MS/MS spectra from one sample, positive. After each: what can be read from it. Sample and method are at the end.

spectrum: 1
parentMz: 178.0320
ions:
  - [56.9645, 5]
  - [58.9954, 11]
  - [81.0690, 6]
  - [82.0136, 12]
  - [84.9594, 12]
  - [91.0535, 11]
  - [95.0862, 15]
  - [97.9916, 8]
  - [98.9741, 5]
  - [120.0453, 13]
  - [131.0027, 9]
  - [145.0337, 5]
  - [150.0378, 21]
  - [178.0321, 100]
Ion formula probably C9H8NOS+. A better scan would help confirm this. Observed at 18.8 min.

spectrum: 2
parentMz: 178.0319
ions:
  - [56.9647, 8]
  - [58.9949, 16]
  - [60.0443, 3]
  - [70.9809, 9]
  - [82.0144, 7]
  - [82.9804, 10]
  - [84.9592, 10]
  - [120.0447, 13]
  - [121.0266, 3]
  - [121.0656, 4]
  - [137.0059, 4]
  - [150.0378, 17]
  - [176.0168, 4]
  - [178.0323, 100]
Likely formula C9H7NOS ([M+H]+, ion C9H8NOS+). Observed at 18.9 min.

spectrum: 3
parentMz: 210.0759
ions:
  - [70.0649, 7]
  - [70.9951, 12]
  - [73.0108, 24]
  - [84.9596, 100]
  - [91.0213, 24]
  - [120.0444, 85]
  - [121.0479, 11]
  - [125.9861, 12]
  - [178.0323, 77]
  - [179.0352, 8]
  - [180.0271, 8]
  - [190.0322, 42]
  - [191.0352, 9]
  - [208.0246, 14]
Ion formula probably C10H12NO4+. Much of the strong signal is not assigned to this ion. Observed at 19.6 min.

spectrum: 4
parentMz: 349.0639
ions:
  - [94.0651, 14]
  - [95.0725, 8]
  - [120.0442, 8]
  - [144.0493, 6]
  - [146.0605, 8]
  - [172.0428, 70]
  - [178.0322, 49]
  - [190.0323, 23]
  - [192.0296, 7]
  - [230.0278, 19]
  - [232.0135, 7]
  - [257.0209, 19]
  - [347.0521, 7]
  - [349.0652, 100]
By mass alone: 94.0651 C6H8N+. Observed at 19.3 min.

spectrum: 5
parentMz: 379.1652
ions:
  - [174.0553, 49, "C10H8NO2+"]
  - [174.0913, 12, "C11H12NO+"]
  - [188.0709, 37, "C11H10NO2+"]
  - [188.1073, 100, "C12H14NO+"]
  - [189.1109, 14]
  - [206.1178, 48, "C12H16NO2+"]
  - [234.0045, 36]
  - [242.0637, 38]
  - [242.1180, 25, "C15H16NO2+"]
  - [243.0696, 9]
  - [244.0797, 56]
  - [276.0511, 15]
  - [289.0097, 27]
  - [348.0808, 22]
Likely formula C22H22N2O4 ([M+H]+, ion C22H23N2O4+). (p = 0.71). Observed at 19.5 min.

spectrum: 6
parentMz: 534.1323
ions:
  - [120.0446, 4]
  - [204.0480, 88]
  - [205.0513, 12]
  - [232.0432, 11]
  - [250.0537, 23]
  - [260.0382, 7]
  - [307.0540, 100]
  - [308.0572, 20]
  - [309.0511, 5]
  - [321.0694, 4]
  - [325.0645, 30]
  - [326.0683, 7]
Formula candidates: C27H24N3O7S+ (score 0.16, explains 100%). Observed at 19.6 min.

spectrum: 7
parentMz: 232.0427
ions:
  - [58.9605, 9]
  - [85.0104, 54, "C4H5S+"]
  - [99.9873, 8]
  - [113.0048, 4, "C5H5OS+"]
  - [120.0448, 10, "C7H6NO+"]
  - [137.0060, 44, "C7H5OS+ loss of C5H5NO"]
  - [184.1004, 4]
  - [190.0323, 9]
  - [204.0483, 51, "C11H10NOS+ loss of CO"]
  - [205.0513, 6]
  - [214.0330, 27, "C12H8NOS+ loss of H2O"]
  - [215.0367, 6]
  - [222.0218, 15]
  - [232.0429, 100, "C12H10NO2S+ (precursor)"]
Likely formula C12H9NO2S ([M+H]+, ion C12H10NO2S+). (p = 0.83). Observed at 19.5 min.

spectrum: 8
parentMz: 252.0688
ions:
  - [70.9949, 12, "C3H3S+"]
  - [73.0106, 37, "C3H5S+"]
  - [120.0447, 13, "C7H6NO+"]
  - [190.0324, 100]
  - [191.0357, 24]
  - [192.0281, 8]
  - [192.0475, 5, "C10H10NOS+ loss of C2H4O2"]
  - [210.0588, 29, "C10H12NO2S+ loss of C2H2O"]
  - [252.0696, 10, "C12H14NO3S+ (precursor)"]
Likely formula C12H13NO3S ([M+H]+, ion C12H14NO3S+). (p = 0.83). Observed at 20.1 min.

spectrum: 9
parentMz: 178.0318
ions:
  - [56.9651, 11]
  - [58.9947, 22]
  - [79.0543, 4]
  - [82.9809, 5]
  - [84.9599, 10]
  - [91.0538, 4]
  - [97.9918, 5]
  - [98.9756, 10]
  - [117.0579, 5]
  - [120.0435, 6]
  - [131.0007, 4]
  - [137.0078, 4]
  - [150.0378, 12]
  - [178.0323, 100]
Ion formula probably C9H8NOS+. Observed at 18.9 min.

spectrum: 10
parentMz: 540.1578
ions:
  - [184.0759, 23]
  - [202.0863, 17, "C12H12NO2+"]
  - [273.0662, 13, "C17H9N2O2+"]
  - [281.0747, 31, "C16H13N2OS+"]
  - [291.0767, 31, "C17H11N2O3+"]
  - [307.0539, 100, "C17H11N2O2S+"]
  - [308.0572, 20]
  - [325.0645, 86]
  - [326.0677, 19]
  - [361.1010, 43]
  - [379.1117, 15]
  - [403.1115, 33, "C23H19N2O3S+"]
  - [522.1489, 40, "C30H24N3O4S+ loss of H2O"]
  - [523.1521, 15]
Likely formula C30H25N3O5S ([M+H]+, ion C30H26N3O5S+). (p = 0.79). Observed at 19.8 min.

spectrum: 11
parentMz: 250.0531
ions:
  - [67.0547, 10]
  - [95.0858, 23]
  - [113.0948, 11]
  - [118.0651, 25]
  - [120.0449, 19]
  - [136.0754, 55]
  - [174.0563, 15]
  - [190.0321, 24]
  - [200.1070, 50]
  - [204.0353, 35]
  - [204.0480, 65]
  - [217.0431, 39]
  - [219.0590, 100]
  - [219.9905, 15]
Losses from the precursor: CH2O2 to 204.0480. By mass alone: 118.0651 C8H8N+, 67.0547 C5H7+. Observed at 19.6 min.

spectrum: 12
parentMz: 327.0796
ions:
  - [128.0531, 25]
  - [146.0275, 13, "C5H8NO2S+"]
  - [172.0429, 21, "C7H10NO2S+"]
  - [184.0763, 12, "C12H10NO+"]
  - [185.0827, 11, "C12H11NO+•"]
  - [188.0707, 9, "C11H10NO2+"]
  - [190.0325, 100]
  - [191.0356, 10]
  - [204.0655, 8, "C11H10NO3+"]
  - [307.0544, 13]
  - [309.0692, 9, "C17H13N2O2S+ loss of H2O"]
  - [312.1965, 90]
  - [313.1988, 9]
  - [325.0690, 10]
Likely formula C17H14N2O3S ([M+H]+, ion C17H15N2O3S+). (p = 0.77). Observed at 19.1 min.

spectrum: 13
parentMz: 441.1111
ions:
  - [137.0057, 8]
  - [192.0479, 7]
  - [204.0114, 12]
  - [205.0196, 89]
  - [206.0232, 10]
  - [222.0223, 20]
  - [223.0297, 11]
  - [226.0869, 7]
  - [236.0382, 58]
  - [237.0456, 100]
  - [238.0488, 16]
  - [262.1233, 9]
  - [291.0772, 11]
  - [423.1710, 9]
Formula candidates: C22H21N2O6S+ (score 0.65, explains 91%). Top candidate: [M+H]+ of C22H20N2O6S. Under C22H21N2O6S+: peaks explained: 291.0772 C17H11N2O3+, 262.1233 C18H16NO+, 236.0382 C11H10NO3S+, 226.0869 C14H12NO2+, 222.0223 C10H8NO3S+, 204.0114 C10H6NO2S+, 192.0479 C10H10NOS+, 137.0057 C7H5OS+. Observed at 19.5 min.

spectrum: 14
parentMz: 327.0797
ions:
  - [120.0448, 7, "C7H6NO+"]
  - [128.0530, 25]
  - [146.0274, 18, "C5H8NO2S+"]
  - [172.0431, 24, "C7H10NO2S+"]
  - [180.0480, 5, "C9H10NOS+"]
  - [184.0757, 10, "C12H10NO+"]
  - [190.0324, 100]
  - [191.0363, 11]
  - [192.0292, 6]
  - [204.0657, 7, "C11H10NO3+"]
  - [307.0538, 18]
  - [309.0686, 8, "C17H13N2O2S+ loss of H2O"]
  - [312.1960, 42]
  - [325.0690, 10]
Likely formula C17H14N2O3S ([M+H]+, ion C17H15N2O3S+). (p = 0.77). Observed at 19.2 min.

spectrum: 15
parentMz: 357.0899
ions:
  - [120.0444, 22, "C7H6NO+"]
  - [137.0063, 6, "C7H5OS+"]
  - [190.0325, 100]
  - [191.0359, 13]
  - [192.0287, 6, "C9H6NO4+"]
  - [208.0430, 30, "C10H10NO2S+"]
  - [218.0266, 10, "C11H8NO2S+"]
  - [222.0222, 6, "C10H8NO3S+"]
  - [279.0589, 5, "C16H11N2OS+ loss of C2H6O3"]
  - [307.0538, 19, "C17H11N2O2S+ loss of CH6O2"]
  - [325.0641, 38, "C17H13N2O3S+ loss of CH4O"]
  - [326.0679, 9]
  - [337.0641, 22]
  - [338.0666, 6]
Likely formula C18H16N2O4S ([M+H]+, ion C18H17N2O4S+). (p = 0.77). Observed at 19.6 min.

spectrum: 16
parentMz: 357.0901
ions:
  - [191.0400, 8]
  - [192.0481, 41, "C10H10NOS+"]
  - [193.0512, 5]
  - [220.0430, 100, "C11H10NO2S+"]
  - [221.0463, 13]
Ion formula probably C18H17N2O4S+. (p = 0.51). Observed at 19.2 min.

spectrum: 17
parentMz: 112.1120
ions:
  - [55.9807, 13]
  - [56.9646, 17]
  - [58.0656, 12, "C3H8N+ loss of C4H6"]
  - [68.0495, 8, "C4H6N+ loss of C3H8"]
  - [68.9826, 8]
  - [70.0648, 64, "C4H8N+ loss of C3H6"]
  - [72.9370, 26]
  - [81.0696, 24, "C6H9+ loss of CH5N"]
  - [82.0648, 9, "C5H8N+ loss of C2H6"]
  - [84.0807, 19, "C5H10N+ loss of C2H4"]
  - [90.9476, 15]
  - [99.9473, 34]
  - [108.9579, 16]
  - [112.1125, 100, "C7H14N+ (precursor)"]
Likely formula C7H13N ([M+H]+, ion C7H14N+). (p = 0.76). Observed at 19.2 min.

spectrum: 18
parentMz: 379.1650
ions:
  - [174.0552, 42, "C10H8NO2+"]
  - [174.0919, 25, "C11H12NO+"]
  - [188.0708, 75, "C11H10NO2+"]
  - [188.1072, 100, "C12H14NO+"]
  - [192.1027, 14, "C11H14NO2+"]
  - [206.1178, 49, "C12H16NO2+"]
  - [218.0818, 20, "C12H12NO3+"]
  - [234.0047, 21]
  - [242.0638, 16]
  - [242.1178, 33, "C15H16NO2+"]
  - [244.0796, 25]
  - [270.1858, 13]
  - [289.0096, 27]
  - [348.0810, 20]
Likely formula C22H22N2O4 ([M+H]+, ion C22H23N2O4+). (p = 0.71). Observed at 19.4 min.

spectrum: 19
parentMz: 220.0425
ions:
  - [84.0100, 27]
  - [102.0196, 16]
  - [112.9924, 8]
  - [120.0446, 18, "C7H6NO+ loss of C4H4OS"]
  - [130.0642, 6]
  - [149.0223, 7]
  - [178.0321, 7, "C9H8NOS+ loss of C2H2O"]
  - [190.0323, 9]
  - [191.0402, 29, "C10H9NOS+•"]
  - [192.0482, 100, "C10H10NOS+ loss of CO"]
  - [193.0501, 10]
  - [200.1066, 25]
  - [201.1116, 7]
  - [220.0436, 48, "C11H10NO2S+ (precursor)"]
Likely formula C11H9NO2S ([M+H]+, ion C11H10NO2S+). (p = 0.75). Observed at 19.2 min.

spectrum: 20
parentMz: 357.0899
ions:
  - [120.0446, 15, "C7H6NO+"]
  - [132.0441, 6, "C8H6NO+"]
  - [137.0059, 10, "C7H5OS+"]
  - [190.0325, 100]
  - [191.0356, 12]
  - [192.0280, 7]
  - [208.0428, 45, "C10H10NO2S+"]
  - [209.0458, 5]
  - [218.0274, 9, "C11H8NO2S+"]
  - [307.0544, 19, "C17H11N2O2S+ loss of CH6O2"]
  - [325.0650, 24, "C17H13N2O3S+ loss of CH4O"]
  - [326.0673, 7]
  - [337.0645, 19]
  - [338.0671, 6]
Likely formula C18H16N2O4S ([M+H]+, ion C18H17N2O4S+). (p = 0.77). Observed at 19.7 min.

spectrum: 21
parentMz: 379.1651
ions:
  - [174.0552, 43, "C10H8NO2+"]
  - [174.0918, 16, "C11H12NO+"]
  - [188.0709, 49, "C11H10NO2+"]
  - [188.1073, 100, "C12H14NO+"]
  - [189.1104, 14]
  - [206.1181, 47, "C12H16NO2+"]
  - [234.0044, 29]
  - [242.0638, 34]
  - [242.1181, 26, "C15H16NO2+"]
  - [244.0797, 46]
  - [270.1858, 9]
  - [276.0517, 10]
  - [289.0096, 25]
  - [348.0803, 23]
Likely formula C22H22N2O4 ([M+H]+, ion C22H23N2O4+). (p = 0.71). Observed at 19.4 min.

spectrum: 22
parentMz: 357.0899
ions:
  - [120.0450, 9, "C7H6NO+"]
  - [132.0448, 10, "C8H6NO+"]
  - [137.0055, 9, "C7H5OS+"]
  - [178.0312, 5]
  - [190.0323, 100]
  - [191.0356, 12]
  - [202.0325, 5, "C11H8NOS+"]
  - [208.0430, 75, "C10H10NO2S+"]
  - [209.0468, 13]
  - [212.1067, 8, "C14H14NO+"]
  - [222.0198, 5]
  - [307.0526, 12]
  - [325.0652, 15, "C17H13N2O3S+ loss of CH4O"]
  - [337.0648, 8]
Likely formula C18H16N2O4S ([M+H]+, ion C18H17N2O4S+). (p = 0.76). Observed at 19.7 min.

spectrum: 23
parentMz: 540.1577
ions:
  - [184.0761, 20]
  - [202.0866, 16, "C12H12NO2+"]
  - [273.0659, 14, "C17H9N2O2+"]
  - [281.0746, 30, "C16H13N2OS+"]
  - [291.0767, 29, "C17H11N2O3+"]
  - [307.0537, 100, "C17H11N2O2S+"]
  - [308.0566, 18]
  - [325.0643, 86]
  - [326.0678, 18]
  - [361.1009, 42]
  - [379.1116, 17]
  - [403.1113, 33, "C23H19N2O3S+"]
  - [522.1487, 36, "C30H24N3O4S+ loss of H2O"]
  - [523.1518, 12]
Likely formula C30H25N3O5S ([M+H]+, ion C30H26N3O5S+). (p = 0.79). Observed at 19.7 min.

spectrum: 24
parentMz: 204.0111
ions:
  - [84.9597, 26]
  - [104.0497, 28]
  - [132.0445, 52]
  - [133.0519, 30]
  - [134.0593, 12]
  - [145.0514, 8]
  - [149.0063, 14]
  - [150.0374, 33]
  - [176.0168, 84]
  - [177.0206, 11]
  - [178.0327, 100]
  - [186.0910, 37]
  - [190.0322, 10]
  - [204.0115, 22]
Composition C10H6NO2S+; not identified further. Possibly formed in the source. Much of the strong signal is not assigned to this ion. Observed at 19.0 min.

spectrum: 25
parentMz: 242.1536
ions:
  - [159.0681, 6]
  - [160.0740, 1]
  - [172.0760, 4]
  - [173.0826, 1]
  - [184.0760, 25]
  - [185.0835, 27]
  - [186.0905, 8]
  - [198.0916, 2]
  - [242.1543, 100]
Losses from the precursor: C4H8 to 186.0905. Formula candidates: C16H20NO+ (score 0.95, explains 76%). Top candidate: [M+H]+ of C16H19NO. Under C16H20NO+: fragment formulas: 198.0916 C13H12NO+, 184.0760 C12H10NO+, 172.0760 C11H10NO+. Observed at 18.9 min.

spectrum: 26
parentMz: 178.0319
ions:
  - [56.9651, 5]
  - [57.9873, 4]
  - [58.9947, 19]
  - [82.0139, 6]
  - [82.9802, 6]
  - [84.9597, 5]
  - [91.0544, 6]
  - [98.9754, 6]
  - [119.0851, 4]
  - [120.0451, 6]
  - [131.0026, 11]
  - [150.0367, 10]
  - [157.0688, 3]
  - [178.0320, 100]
Likely formula C9H7NOS ([M+H]+, ion C9H8NOS+). Observed at 18.9 min.

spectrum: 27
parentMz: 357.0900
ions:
  - [191.0404, 7]
  - [192.0482, 39, "C10H10NOS+"]
  - [193.0510, 5]
  - [220.0431, 100, "C11H10NO2S+"]
  - [221.0464, 14]
  - [222.0389, 5]
Ion formula probably C18H17N2O4S+. (p = 0.51). Observed at 19.2 min.

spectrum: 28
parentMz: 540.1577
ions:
  - [184.0759, 22]
  - [202.0864, 16, "C12H12NO2+"]
  - [216.1021, 13, "C13H14NO2+"]
  - [281.0745, 30, "C16H13N2OS+"]
  - [291.0768, 29, "C17H11N2O3+"]
  - [307.0538, 100, "C17H11N2O2S+"]
  - [308.0572, 19]
  - [325.0644, 89]
  - [326.0677, 17]
  - [361.1008, 42]
  - [379.1114, 16]
  - [403.1114, 33, "C23H19N2O3S+"]
  - [522.1487, 38, "C30H24N3O4S+ loss of H2O"]
  - [523.1517, 14]
Likely formula C30H25N3O5S ([M+H]+, ion C30H26N3O5S+). (p = 0.79). Observed at 19.8 min.

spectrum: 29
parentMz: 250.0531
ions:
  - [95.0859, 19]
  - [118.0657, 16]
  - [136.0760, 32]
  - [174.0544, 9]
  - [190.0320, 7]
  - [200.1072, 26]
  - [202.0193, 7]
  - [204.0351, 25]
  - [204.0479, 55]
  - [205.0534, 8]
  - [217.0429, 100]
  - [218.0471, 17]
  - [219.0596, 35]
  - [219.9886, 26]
Losses from the precursor: CH2O2 to 204.0479. By mass alone: 136.0760 C8H10NO+, 118.0657 C8H8N+. Possible markers: 136.0760 (tyrosine immonium). Observed at 19.6 min.

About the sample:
Organism: Pseudomonas aeruginosa
Acquired on: maXis
Preparation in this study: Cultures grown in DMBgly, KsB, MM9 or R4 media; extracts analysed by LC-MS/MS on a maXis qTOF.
Medium: DMBgly
Strain: TUEPA
Title: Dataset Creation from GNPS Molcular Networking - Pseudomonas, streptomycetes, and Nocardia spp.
